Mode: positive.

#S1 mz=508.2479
110.0714:100[C5H8N3+] 227.1134:72 391.2068:47[C18H27N6O4+] 508.2488:40[precursor] 419.2008:24[C19H27N6O5+ (C3H7NO2 lost)] 209.1022:18 392.2079:13 166.0599:10 111.0732:9 228.1185:8
Interpretation: Likely formula C22H33N7O7 ([M+H]+, ion C22H34N7O7+). Confidence 0.88. Elutes at 123 s.
Candidates for C22H33N7O7 [M+H]+, with the chance of each: CCC(C)C(NC(=O)CNC(=O)C1CCC(=O)N1)C(=O)NC(Cc1cnc[nH]1)C(=O)NC(C)C(=O)O (in silico), p=21%; none of these, p=79%

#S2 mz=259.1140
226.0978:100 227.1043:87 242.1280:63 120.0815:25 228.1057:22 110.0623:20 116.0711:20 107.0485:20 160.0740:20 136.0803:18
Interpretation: Low-mass fragments fit 116.0711 C5H10NO2+. No confident formula. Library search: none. Elutes at 134 s.

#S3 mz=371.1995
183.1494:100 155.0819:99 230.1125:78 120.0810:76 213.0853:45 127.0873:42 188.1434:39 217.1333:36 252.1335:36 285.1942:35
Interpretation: No confident formula. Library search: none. Elutes at 202 s.

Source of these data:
Source given for the study: environmental samples
Mass spectrometer: maXis
Preparation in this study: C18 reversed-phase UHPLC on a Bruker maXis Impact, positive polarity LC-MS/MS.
Material: bacterial isolate
Setting: cave
Dataset: Cave Bacteria Metabolic Profiling
Tags: Cave Bacteria
